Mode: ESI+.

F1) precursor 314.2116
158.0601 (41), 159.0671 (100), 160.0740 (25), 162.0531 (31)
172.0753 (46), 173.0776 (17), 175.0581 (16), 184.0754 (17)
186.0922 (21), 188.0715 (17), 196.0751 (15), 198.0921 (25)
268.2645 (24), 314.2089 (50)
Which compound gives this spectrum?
Likely formula C20H27NO2 ([M+H]+, ion C20H28NO2+). Class: Quinolines and derivatives. Elutes at 6.6 min.
Peaks:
  158.0601 C10H8NO+
  159.0671 C10H9NO+•
  172.0753 C11H10NO+
  184.0754 C12H10NO+
  186.0922 C12H12NO+
  188.0715 C11H10NO2+
  198.0921 C13H12NO+
  314.2089 precursor
Candidates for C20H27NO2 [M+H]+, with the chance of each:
  2-((Z)-undec-4'-enyl)-4-hydroxyquinoline N-oxide, CCCCCCC=CCCCc1cc(O)c2ccccc2[n+]1[O-]: 0.30
  something else: 0.70

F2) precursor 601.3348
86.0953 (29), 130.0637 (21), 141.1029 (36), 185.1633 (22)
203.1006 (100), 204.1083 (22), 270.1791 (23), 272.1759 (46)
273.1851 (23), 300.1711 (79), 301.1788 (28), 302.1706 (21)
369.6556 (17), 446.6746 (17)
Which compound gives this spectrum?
Likely formula C30H44N6O7 ([M+H]+, ion C30H45N6O7+). Class: Polypeptides. A better scan would help confirm this. Elutes at 3.7 min.
Peaks:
  86.0953 C5H12N+
  130.0637 C9H8N+
  141.1029 C7H13N2O+
  204.1083 C6H14N5O3+
  272.1759 C16H22N3O+
  273.1851 C18H25O2+
  300.1711 C17H22N3O2+
  302.1706 C13H24N3O5+
Candidates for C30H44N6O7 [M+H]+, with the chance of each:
  CC(C)CC(N)C(=O)NC(Cc1c[nH]c2ccccc12)C(=O)NC(C(=O)N1CCCC1C(=O)NC(CO)C(=O)O)C(C)C (in silico): 0.12
  CCC(C)C(N)C(=O)NC(Cc1c[nH]c2ccccc12)C(=O)NC(C(=O)N1CCCC1C(=O)NC(CO)C(=O)O)C(C)C (in silico): 0.04
  something else: 0.84

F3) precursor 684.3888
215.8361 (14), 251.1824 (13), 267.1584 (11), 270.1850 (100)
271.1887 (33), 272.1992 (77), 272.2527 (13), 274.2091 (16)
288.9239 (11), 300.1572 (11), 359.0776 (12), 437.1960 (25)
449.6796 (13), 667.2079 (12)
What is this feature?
Formula: undetermined. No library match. Elutes at 6.2 min.

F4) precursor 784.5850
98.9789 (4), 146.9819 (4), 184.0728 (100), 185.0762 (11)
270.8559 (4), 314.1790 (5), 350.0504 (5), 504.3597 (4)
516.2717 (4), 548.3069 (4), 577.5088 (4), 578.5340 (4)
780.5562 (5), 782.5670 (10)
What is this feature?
Likely the lipid PC 36:3 (C44H82NO8P, [M+H]+). Elutes at 8.3 min.
Peaks:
  184.0728 C5H15NO4P+
  516.2717 C25H43NO8P+

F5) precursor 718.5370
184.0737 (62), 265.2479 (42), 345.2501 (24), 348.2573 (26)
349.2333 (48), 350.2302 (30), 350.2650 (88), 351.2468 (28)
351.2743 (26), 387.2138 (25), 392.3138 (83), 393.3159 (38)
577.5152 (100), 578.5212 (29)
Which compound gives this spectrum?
Best ion formula, uncertain: C39H77NO8P+. Class: Glycerophospholipids. Elutes at 8.0 min.
Peaks:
  184.0737 C5H15NO4P+
  350.2302 C20H32NO4+
  392.3138 C24H42NO3+
  577.5152 C37H69O4+

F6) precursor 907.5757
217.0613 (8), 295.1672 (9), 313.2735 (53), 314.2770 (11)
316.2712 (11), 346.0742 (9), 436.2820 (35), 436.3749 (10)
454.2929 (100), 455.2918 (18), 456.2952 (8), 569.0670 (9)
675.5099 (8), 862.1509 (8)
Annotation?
Best ion formula, uncertain: C42H89N2O14P2+. Elutes at 6.8 min.
Peaks:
  313.2735 C19H37O3+
  436.3749 C27H50NO3+

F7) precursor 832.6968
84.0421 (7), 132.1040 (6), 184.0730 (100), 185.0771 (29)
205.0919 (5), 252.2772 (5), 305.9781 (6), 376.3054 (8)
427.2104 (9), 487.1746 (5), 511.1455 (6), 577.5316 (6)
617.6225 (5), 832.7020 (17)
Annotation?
Best ion formula, uncertain: C47H96N2O7P+. The selected precursor is its M+1 isotope peak. Elutes at 8.1 min.

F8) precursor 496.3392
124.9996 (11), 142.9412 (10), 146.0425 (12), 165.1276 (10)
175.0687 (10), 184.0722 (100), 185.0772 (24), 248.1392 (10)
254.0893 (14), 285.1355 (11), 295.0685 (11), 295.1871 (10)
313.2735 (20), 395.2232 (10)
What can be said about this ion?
Best ion formula, uncertain: C24H51NO7P+. Elutes at 6.7 min.
Peaks:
  124.9996 C2H6O4P+
  165.1276 C11H17O+
  184.0722 C5H15NO4P+
  248.1392 C11H23NO3P+
  313.2735 C19H37O3+

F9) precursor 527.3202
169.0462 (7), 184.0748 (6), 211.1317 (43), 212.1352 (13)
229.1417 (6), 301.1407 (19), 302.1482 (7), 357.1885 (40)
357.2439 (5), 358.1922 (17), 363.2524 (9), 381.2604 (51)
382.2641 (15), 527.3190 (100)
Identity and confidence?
[M+Na]+ of C26H48O9; a weak lead is Rha-C10-C10, CCCCCCCC(CC(=O)O)OC(=O)CC(CCCCCCC)OC1OC(C)C(O)C(O)C1O or something close to it. Class: Fatty Acyls. Elutes at 7.5 min.
Peaks:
  169.0462 C6H10NaO4+
  357.2439 C23H33O3+
  363.2524 C20H36NaO4+
  381.2604 C20H38NaO5+
  527.3190 precursor
Candidates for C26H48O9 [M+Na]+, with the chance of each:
  Rha-C10-C10, CCCCCCCC(CC(=O)O)OC(=O)CC(CCCCCCC)OC1OC(C)C(O)C(O)C1O: 0.63
  CC1OC(OCCCCCCCCCC(=O)OCCCCCCCCCC(=O)O)C(O)C(O)C1O: 0.03
  something else: 0.34

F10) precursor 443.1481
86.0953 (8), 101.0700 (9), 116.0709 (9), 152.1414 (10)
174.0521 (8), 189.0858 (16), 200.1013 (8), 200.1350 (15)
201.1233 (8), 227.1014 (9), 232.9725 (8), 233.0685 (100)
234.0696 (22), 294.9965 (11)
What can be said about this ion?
By mass alone: 116.0709 C5H10NO2+, 101.0700 C4H9N2O+, 86.0953 C5H12N+. Formula: undetermined. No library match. Elutes at 2.7 min.

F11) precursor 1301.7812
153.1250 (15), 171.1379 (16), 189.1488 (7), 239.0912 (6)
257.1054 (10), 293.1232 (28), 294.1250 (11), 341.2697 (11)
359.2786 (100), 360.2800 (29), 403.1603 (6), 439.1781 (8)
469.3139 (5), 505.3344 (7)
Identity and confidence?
Best ion formula, uncertain: C64H117O26+. Elutes at 7.0 min.
Peaks:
  171.1379 C10H19O2+
  189.1488 C10H21O3+
  239.0912 C12H15O5+
  293.1232 C12H21O8+
  341.2697 C20H37O4+
  359.2786 C20H39O5+
  403.1603 C18H27O10+
  439.1781 C18H31O12+
  469.3139 C26H45O7+

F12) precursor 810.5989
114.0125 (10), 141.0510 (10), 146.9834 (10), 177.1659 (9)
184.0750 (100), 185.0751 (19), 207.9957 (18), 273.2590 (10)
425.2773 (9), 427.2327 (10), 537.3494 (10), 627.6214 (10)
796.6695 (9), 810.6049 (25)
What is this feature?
Likely formula C46H84NO8P ([M+H]+, ion C46H85NO8P+). Class: Glycerophospholipids. Elutes at 8.0 min.
Peaks:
  146.9834 C4H4O4P+
  184.0750 C12H10NO+
  273.2590 C20H33+
  810.6049 precursor

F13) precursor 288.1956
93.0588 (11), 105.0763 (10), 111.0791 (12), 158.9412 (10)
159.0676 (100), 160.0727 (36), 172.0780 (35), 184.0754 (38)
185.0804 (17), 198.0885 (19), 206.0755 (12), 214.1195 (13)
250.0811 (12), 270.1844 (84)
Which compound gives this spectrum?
Losses from the precursor: H2O to 270.1844. Ranked ion formulas (unconfirmed): C18H26NO2+ 0.54. The first would be C18H25NO2 as [M+H]+. Under C18H26NO2+: fragments: 270.1844 C18H24NO+, 111.0791 C7H11O+. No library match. Elutes at 5.3 min.

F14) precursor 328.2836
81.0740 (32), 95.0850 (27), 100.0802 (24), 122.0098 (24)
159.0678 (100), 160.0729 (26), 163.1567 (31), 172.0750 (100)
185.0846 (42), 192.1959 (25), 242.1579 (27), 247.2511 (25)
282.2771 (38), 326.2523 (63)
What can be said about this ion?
Best ion formula, uncertain: C19H38NO3+. Elutes at 7.8 min.

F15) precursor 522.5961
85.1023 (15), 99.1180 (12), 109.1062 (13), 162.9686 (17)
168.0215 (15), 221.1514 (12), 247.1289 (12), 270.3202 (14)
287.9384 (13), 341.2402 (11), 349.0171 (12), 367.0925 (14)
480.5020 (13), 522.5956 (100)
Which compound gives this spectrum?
Best ion formula, uncertain: C36H76N+. Some main peaks are unassigned, so the spectrum may be mixed. Elutes at 8.1 min.

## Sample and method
Species: Pseudomonas aeruginosa
Acquired on: maXis
Run details: treatment: no bicarbonate (control); strain: PACF08
Project: Bicarbonate and Pseudomonas 3D
Keywords: 3D Microbial culture
